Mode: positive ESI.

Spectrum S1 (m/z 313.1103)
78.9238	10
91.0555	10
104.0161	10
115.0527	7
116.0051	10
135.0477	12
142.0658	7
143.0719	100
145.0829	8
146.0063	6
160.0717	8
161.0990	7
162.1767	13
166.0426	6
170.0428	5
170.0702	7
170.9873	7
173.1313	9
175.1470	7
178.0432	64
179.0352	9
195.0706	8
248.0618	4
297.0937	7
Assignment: Ion formula probably C18H18ClN2O+. Confidence 0.58. Retention time: 198 s.
Structure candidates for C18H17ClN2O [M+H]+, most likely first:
- 0.09 N-[2-(6-chloro-1H-indol-3-yl)ethyl]-2-phenylacetamide, O=C(Cc1ccccc1)NCCc1c[nH]c2cc(Cl)ccc12
- 0.06 N-[2-(5-chloro-1H-indol-3-yl)ethyl]-2-phenylacetamide, O=C(Cc1ccccc1)NCCc1c[nH]c2ccc(Cl)cc12
- 0.05 COc1ccc(C2NCCc3c2[nH]c2ccc(Cl)cc32)cc1
- 0.80 other
Peak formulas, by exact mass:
- 179.0352 = C9H8ClN2+
- 178.0432 = C10H9ClN+
- 166.0426 = C9H9ClN+
- 142.0658 = C10H8N+
- 115.0527 = C9H7+
- 91.0555 = C7H7+

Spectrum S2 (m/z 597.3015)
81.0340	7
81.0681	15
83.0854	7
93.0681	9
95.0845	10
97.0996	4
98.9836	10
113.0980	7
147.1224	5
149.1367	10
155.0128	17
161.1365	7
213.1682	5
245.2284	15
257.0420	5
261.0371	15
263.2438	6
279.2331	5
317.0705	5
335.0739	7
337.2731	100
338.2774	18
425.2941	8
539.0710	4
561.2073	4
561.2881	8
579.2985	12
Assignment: A weak lead: LPI 18:2, C27H49O12P, [M+H]+. Confidence 0.61. Retention time: 216 s.
Peak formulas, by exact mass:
- 579.2985 = C27H48O11P+ loss of H2O
- 425.2941 = C24H41O6+
- 337.2731 = C21H37O3+
- 335.0739 = C9H20O11P+
- 279.2331 = C18H31O2+
- 245.2284 = C18H29+
- 98.9836 = H4O4P+
- 97.0996 = C7H13+
- 95.0845 = C7H11+
- 93.0681 = C7H9+
- 83.0854 = C6H11+
- 81.0681 = C6H9+
- 81.0340 = C5H5O+

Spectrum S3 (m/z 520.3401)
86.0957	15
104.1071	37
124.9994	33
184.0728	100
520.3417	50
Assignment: Ion C26H51NO7P+, likely [M+H]+ of C26H50NO7P; structure open. Likely class: Glycerophospholipids. Confidence 0.96. Retention time: 222 s.
Peak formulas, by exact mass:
- 520.3417 = C26H51NO7P+ (precursor)
- 184.0728 = C5H15NO4P+
- 124.9994 = C2H6O4P+
- 104.1071 = C5H14NO+
- 86.0957 = C5H12N+

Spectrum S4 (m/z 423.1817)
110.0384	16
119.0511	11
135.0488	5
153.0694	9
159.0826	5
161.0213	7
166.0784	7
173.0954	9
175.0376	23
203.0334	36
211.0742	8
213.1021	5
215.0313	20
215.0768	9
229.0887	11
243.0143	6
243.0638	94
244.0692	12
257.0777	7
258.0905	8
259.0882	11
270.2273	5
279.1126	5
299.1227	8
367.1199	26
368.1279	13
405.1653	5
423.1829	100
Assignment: Ion C25H27O6+, likely [M+H]+ of C25H26O6; structure open. A better scan would help confirm this. Confidence 0.80. Retention time: 222 s.
Peak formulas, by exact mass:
- 423.1829 = C25H27O6+ (precursor)
- 405.1653 = C25H25O5+ loss of H2O
- 367.1199 = C21H19O6+ loss of C4H8
- 257.0777 = C15H13O4+
- 243.0638 = C14H11O4+
- 215.0313 = C12H7O4+
- 211.0742 = C14H11O2+
- 203.0334 = C11H7O4+
- 175.0376 = C10H7O3+
- 173.0954 = C12H13O+
- 161.0213 = C9H5O3+
- 153.0694 = C12H9+

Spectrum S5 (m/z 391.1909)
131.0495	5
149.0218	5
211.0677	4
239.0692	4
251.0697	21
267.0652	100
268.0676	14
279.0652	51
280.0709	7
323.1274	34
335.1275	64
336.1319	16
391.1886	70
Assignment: [M+H]+ of C25H26O4; a weak lead is Erysubin F, CC(C)=CCc1cc(-c2coc3c(CC=C(C)C)c(O)ccc3c2=O)ccc1O or something close to it. Likely class: Isoflavonoids. Confidence 0.70. Retention time: 234 s.
Peak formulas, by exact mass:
- 391.1886 = C25H27O4+ (precursor)
- 335.1275 = C21H19O4+ loss of C4H8
- 323.1274 = C20H19O4+ loss of C5H8
- 279.0652 = C17H11O4+
- 267.0652 = C16H11O4+
- 251.0697 = C16H11O3+
- 239.0692 = C15H11O3+
- 149.0218 = C8H5O3+
- 131.0495 = C9H7O+

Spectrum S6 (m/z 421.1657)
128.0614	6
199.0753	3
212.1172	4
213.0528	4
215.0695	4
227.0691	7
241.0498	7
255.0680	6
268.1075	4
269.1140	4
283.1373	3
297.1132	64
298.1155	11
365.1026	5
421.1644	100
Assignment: Ion formula probably C25H25O6+. A better scan would help confirm this. Confidence 0.66. Retention time: 238 s.
Structure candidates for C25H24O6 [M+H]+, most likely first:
- 0.30 Calophyllic acid, CC1Oc2c3c(c(C(=CC(=O)O)c4ccccc4)c(O)c2C(=O)C1C)OC(C)(C)C=C3
- 0.70 other
Peak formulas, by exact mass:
- 421.1644 = C25H25O6+ (precursor)
- 365.1026 = C21H17O6+ loss of C4H8
- 297.1132 = C18H17O4+
- 269.1140 = C17H17O3+
- 241.0498 = C14H9O4+
- 227.0691 = C14H11O3+
- 215.0695 = C13H11O3+
- 213.0528 = C13H9O3+
- 199.0753 = C13H11O2+

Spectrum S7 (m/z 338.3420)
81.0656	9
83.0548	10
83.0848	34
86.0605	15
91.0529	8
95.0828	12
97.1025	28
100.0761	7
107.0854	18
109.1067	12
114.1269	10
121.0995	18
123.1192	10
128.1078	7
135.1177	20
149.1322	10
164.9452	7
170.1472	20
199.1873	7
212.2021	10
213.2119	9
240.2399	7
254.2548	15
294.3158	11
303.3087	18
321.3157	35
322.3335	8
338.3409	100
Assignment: Likely the lipid FA 22:1 amide (C22H43NO, [M+H]+). Confidence 0.76. Retention time: 315 s.
Peak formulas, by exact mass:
- 338.3409 = C22H44NO+ (precursor)
- 321.3157 = C22H41O+ loss of NH3
- 294.3158 = C20H40N+ loss of C2H4O
- 212.2021 = C13H26NO+
- 149.1322 = C11H17+
- 135.1177 = C10H15+
- 128.1078 = C7H14NO+
- 121.0995 = C9H13+
- 114.1269 = C7H16N+
- 107.0854 = C8H11+
- 100.0761 = C5H10NO+
- 97.1025 = C7H13+
- 91.0529 = C7H7+
- 86.0605 = C4H8NO+
- 83.0848 = C6H11+

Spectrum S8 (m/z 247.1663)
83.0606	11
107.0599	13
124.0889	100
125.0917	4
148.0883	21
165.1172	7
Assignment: Ion formula probably C12H19N6+. Much of the strong signal is not assigned to this ion. Retention time: 469 s.

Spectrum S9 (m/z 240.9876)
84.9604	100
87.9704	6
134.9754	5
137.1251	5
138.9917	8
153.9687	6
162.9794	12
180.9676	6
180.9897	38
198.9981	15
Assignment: Likely inorganic or metal-containing ion. A better scan would help confirm this. Confidence 0.77. Retention time: 475 s.

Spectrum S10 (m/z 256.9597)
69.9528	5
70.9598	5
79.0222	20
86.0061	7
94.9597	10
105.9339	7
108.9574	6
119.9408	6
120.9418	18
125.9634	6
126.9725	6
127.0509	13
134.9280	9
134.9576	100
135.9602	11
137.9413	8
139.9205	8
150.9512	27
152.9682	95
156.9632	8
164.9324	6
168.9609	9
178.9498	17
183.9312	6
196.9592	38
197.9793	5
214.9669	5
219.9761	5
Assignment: Likely inorganic or metal-containing ion. A better scan would help confirm this. Confidence 0.75. Retention time: 476 s.

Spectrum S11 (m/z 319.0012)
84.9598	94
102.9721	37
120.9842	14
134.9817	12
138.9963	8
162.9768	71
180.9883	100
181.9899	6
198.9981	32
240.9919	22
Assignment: Likely inorganic or metal-containing ion. Confidence 0.80. Retention time: 477 s.

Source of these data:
Acquired on: Maxis II HD Bruker q-TOF
Study design: A spectral library of natural product standards from the NIH NGC collection, analysed by untargeted LC-MS/MS in positive ionization mode. Each run is a pooled well of pure compounds from a 96-well plate, so there are no experimental groups to compare.
Run type: standard
Material: (2E)-4,6,8-trimethylnona-2,7-dienoic acid
Data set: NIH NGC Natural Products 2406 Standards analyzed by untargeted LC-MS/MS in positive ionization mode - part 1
